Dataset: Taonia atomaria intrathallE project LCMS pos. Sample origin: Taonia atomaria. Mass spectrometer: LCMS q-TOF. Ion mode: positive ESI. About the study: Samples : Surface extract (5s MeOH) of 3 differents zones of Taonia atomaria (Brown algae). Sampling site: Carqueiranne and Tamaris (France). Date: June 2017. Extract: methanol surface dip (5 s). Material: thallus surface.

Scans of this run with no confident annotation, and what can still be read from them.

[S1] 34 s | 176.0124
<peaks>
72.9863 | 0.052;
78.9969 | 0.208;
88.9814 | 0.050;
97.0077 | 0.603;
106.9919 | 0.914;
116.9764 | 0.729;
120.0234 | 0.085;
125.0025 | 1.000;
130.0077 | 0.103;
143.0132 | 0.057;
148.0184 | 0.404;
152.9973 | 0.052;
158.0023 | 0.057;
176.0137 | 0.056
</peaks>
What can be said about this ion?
Probably not a sample metabolite as such: calcium adduct ion, CaC8H8O2+.

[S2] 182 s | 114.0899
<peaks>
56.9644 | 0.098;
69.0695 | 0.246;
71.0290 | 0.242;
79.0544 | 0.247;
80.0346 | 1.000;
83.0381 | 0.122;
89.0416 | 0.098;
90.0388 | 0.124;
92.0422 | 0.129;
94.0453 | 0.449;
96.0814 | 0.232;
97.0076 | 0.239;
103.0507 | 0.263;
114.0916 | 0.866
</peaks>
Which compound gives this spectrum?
Ion formula C6H12NO+; adduct and structure open. Some main peaks are unassigned, so the spectrum may be mixed.

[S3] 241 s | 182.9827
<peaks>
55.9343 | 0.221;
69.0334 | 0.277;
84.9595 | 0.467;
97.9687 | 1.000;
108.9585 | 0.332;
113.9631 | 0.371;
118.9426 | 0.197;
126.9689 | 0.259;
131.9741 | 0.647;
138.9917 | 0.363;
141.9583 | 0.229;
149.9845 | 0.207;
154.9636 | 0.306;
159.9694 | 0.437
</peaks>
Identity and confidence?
Reads as inorganic or metal-containing ion.

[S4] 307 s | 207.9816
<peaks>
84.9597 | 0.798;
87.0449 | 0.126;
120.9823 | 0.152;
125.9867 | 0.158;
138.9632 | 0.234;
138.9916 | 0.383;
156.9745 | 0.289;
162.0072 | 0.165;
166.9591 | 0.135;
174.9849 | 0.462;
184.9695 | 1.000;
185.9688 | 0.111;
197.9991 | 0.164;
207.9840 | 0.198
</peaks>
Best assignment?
Reads as inorganic or metal-containing ion.

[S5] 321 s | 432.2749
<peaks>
45.0332 | 0.263 "C2H5O+";
73.0649 | 0.041 "C4H9O+";
87.0441 | 0.055 "C4H7O2+";
89.0598 | 1.000 "C4H9O2+ (piece *CCOCCO)";
107.0702 | 0.045 "C4H11O3+ (piece *OCCOCCO)";
133.0859 | 0.524 "C6H13O3+ (piece *CCOCCOCCO)";
134.0846 | 0.054;
139.0183 | 0.047;
177.1122 | 0.165 "C8H17O4+ (piece *CCOCCOCCOCCO)";
308.9026 | 0.042;
310.9090 | 0.052;
328.9009 | 0.051;
375.4250 | 0.040;
378.9293 | 0.043
</peaks>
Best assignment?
[M+NH4]+ of C18H38O10, probably Nonaethylene glycol, OCCOCCOCCOCCOCCOCCOCCOCCOCCO. Class: Organooxygen compounds.
Possible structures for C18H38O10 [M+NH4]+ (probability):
- Nonaethylene glycol, OCCOCCOCCOCCOCCOCCOCCOCCOCCO: 0.77
- other: 0.23

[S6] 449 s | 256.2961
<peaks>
57.0696 | 0.298 "C4H9+";
69.0697 | 0.031 "C5H9+";
71.0848 | 0.269 "C5H11+";
81.0695 | 0.026;
84.9614 | 0.037;
119.0853 | 0.025;
125.9869 | 0.022;
135.1168 | 0.024;
144.1750 | 0.495 "C9H22N+";
145.1772 | 0.044;
149.1325 | 0.022;
162.0082 | 0.027;
214.2533 | 0.023 "C14H32N+ loss of C3H6";
256.3001 | 1.000 "C17H38N+ (precursor)"
</peaks>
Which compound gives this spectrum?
Tentative composition C17H38N+.

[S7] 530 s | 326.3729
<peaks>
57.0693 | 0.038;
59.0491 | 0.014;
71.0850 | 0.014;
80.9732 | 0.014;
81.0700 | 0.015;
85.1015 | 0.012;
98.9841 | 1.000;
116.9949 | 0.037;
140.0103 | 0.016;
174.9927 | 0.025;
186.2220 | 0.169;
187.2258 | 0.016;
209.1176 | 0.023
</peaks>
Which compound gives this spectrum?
Tentative composition C22H48N+. This scan alone may not settle the call.

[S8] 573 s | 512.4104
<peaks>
45.0333 | 0.315 "C2H5O+";
57.0698 | 0.203 "C4H9+";
71.0858 | 0.307 "C5H11+";
85.1012 | 0.148 "C6H13+";
87.0442 | 0.074 "C4H7O2+";
89.0598 | 1.000 "C4H9O2+";
107.0696 | 0.059 "C4H11O3+";
117.0908 | 0.072 "C6H13O2+";
133.0856 | 0.599 "C6H13O3+";
169.1945 | 0.126 "C12H25+";
177.1120 | 0.225 "C8H17O4+";
184.0734 | 0.043;
213.2213 | 0.051 "C14H29O+";
327.2022 | 0.063 "C14H31O8+"
</peaks>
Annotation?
[M+NH4]+ of C26H54O8; a weak lead is Dodecylheptaglycol, CCCCCCCCCCCCOCCOCCOCCOCCOCCOCCOCCO or something close to it. Class: Organooxygen compounds.
Possible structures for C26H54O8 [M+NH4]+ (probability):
- Dodecylheptaglycol, CCCCCCCCCCCCOCCOCCOCCOCCOCCOCCOCCO: 0.51
- other: 0.49

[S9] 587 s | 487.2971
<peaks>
81.0701 | 0.027 "C6H9+";
93.0695 | 0.019 "C7H9+";
95.0858 | 0.013;
109.1012 | 0.014 "C8H13+";
119.0861 | 0.014 "C9H11+";
147.1179 | 0.021;
149.1322 | 0.017 "C11H17+";
159.1173 | 0.015 "C12H15+";
427.2819 | 0.352 "C25H40NaO4+ loss of C2H4O2";
428.2836 | 0.092;
429.2885 | 0.015;
447.3441 | 0.052;
469.2892 | 0.016;
487.3033 | 1.000 "C27H44NaO6+ (precursor)"
</peaks>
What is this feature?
Likely formula C27H44O6 ([M+Na]+, ion C27H44NaO6+). Class: Prenol lipids. This ion alone may not settle the call.

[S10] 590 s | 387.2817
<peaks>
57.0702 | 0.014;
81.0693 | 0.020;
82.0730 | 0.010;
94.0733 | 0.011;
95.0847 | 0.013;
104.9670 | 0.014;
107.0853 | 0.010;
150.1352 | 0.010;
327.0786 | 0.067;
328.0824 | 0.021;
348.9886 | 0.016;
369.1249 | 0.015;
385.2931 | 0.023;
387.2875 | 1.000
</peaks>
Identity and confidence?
Ion formula C23H40NaO3+; adduct and structure open. This ion alone may not settle the call.

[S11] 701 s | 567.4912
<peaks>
57.0697 | 0.238 "C4H9+";
76.0391 | 1.000;
83.0856 | 0.251 "C6H11+";
97.1012 | 0.219 "C7H13+";
137.1326 | 0.192 "C10H17+";
237.2211 | 0.409 "C16H29O+";
285.2432 | 0.894 "C17H33O3+";
311.2580 | 0.247 "C19H35O3+";
312.2536 | 0.511;
313.2729 | 0.478 "C19H37O3+";
326.2682 | 0.484;
339.2898 | 0.823 "C21H39O3+";
340.2909 | 0.279;
549.4869 | 0.266 "C35H65O4+ loss of H2O"
</peaks>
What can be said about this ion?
Tentative composition C35H67O5+. This scan alone may not settle the call.

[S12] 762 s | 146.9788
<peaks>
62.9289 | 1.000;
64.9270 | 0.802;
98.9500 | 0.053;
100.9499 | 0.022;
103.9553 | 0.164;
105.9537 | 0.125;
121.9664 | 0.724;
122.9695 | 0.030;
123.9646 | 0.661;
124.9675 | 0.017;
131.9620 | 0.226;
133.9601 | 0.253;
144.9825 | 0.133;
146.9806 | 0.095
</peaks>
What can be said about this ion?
Reads as inorganic or metal-containing ion.

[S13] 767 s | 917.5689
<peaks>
551.2659 | 0.062 "C33H35N4O4+";
552.2728 | 0.094;
579.2599 | 0.340 "C34H35N4O5+";
580.2643 | 0.140;
607.2552 | 0.221 "C35H35N4O6+";
608.2600 | 0.095;
621.2706 | 0.123 "C36H37N4O6+";
638.2745 | 0.084;
639.2820 | 1.000 "C36H39N4O7+";
640.2856 | 0.391;
641.2873 | 0.067;
885.5536 | 0.164 "C55H73N4O6+ loss of CH4O";
886.5578 | 0.098;
917.5810 | 0.390 "C56H77N4O7+ (precursor)"
</peaks>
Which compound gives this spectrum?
Tentative composition C56H77N4O7+.
Possible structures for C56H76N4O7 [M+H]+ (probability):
- C=Cc1c(C)c2cc3nc(c4c5nc(cc6[nH]c(cc1[nH]2)c(C)c6CC)C(C)=C5C(=O)OC4(OC)C(=O)OC)C(CCC(=O)OCC=C(C)CCCC(C)CCCC(C)CCCC(C)C)C3C: 0.16
- C=Cc1c2[nH]c(c1C)C=C1N=C(C(=C(O)C(=O)OC)C3=NC(=CC4=NC(=C2)C(C)=C4CC)C(C)=C3C(=O)OC)C(CCC(=O)OCC=C(C)CCCC(C)CCCC(C)CCCC(C)C)C1C: 0.05
- other: 0.79

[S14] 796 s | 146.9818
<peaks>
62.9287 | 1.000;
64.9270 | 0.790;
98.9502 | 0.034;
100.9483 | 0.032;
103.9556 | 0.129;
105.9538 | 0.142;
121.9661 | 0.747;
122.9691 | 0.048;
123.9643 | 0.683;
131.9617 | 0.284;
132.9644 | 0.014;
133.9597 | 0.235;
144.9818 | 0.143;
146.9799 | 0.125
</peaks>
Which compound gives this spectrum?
Reads as inorganic or metal-containing ion.

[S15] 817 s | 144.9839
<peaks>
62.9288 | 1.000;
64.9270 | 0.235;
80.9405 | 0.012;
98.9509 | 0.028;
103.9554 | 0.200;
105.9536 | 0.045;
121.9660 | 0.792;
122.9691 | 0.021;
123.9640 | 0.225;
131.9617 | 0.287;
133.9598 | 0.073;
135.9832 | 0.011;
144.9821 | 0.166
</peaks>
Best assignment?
Reads as inorganic or metal-containing ion.

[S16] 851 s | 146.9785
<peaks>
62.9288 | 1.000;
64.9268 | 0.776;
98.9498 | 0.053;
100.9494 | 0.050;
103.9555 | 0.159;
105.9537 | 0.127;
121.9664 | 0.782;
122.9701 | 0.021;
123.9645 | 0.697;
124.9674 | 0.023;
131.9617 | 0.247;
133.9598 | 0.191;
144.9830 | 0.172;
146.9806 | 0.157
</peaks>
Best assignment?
Reads as inorganic or metal-containing ion.

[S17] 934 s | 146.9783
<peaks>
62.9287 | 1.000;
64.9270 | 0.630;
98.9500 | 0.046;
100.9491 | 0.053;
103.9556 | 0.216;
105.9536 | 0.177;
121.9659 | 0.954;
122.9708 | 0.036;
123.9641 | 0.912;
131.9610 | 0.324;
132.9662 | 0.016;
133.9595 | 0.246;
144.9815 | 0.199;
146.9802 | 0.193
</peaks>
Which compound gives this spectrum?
Reads as inorganic or metal-containing ion.

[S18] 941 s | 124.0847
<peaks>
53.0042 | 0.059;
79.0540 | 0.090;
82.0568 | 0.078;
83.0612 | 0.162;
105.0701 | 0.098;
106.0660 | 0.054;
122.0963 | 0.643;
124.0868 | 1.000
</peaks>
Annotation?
Tentative composition C6H10N3+.
